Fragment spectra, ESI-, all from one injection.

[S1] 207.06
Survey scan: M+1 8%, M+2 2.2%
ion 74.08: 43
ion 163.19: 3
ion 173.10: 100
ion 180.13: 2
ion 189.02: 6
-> Ion formula probably C10H11N2OS-. Possibly formed in the source. Retention 32.8 min. Collision energy 35.

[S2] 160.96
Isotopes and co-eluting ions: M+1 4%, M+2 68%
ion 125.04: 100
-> Ion formula probably C6H3Cl2O-. Possibly formed in the source. Retention 32.8 min. Collision energy 35.

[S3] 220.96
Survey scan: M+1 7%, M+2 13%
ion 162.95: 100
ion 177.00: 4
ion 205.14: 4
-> Composition C8H5Cl2O3-; not identified further. What was isolated is the M+2 isotope of that ion. Retention 32.8 min. Collision energy 35.

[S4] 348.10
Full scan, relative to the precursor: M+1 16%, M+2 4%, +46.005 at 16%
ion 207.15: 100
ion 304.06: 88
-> Ion formula probably C16H18N3O4S-. A better scan would help confirm this. Retention 32.8 min. Collision energy 35.

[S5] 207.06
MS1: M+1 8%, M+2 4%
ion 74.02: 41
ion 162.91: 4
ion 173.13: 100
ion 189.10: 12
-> Ion formula probably C10H11N2OS-. Possibly formed in the source. Retention 32.8 min. Collision energy 35.

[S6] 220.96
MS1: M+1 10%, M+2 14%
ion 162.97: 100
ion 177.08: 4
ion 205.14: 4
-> [M-H]- of C8H6Cl2O3; a weak lead is 2,4-Dichlorophenoxyacetic acid, O=C(O)COc1ccc(Cl)cc1Cl or something close to it. What was isolated is the M+2 isotope of that ion. Retention 32.8 min. Collision energy 35.

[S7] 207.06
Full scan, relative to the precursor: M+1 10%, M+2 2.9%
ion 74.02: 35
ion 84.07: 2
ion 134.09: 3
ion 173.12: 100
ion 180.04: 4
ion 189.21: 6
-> Ion formula probably C10H11N2OS-. Possibly formed in the source. Retention 32.8 min. Collision energy 35.

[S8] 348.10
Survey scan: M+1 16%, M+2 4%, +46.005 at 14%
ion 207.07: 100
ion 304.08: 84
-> Ion formula probably C16H18N3O4S-. A better scan would help confirm this. Retention 32.8 min. Collision energy 35.

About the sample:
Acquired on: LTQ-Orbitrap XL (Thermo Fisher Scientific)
This injection: a blank or control run
Project: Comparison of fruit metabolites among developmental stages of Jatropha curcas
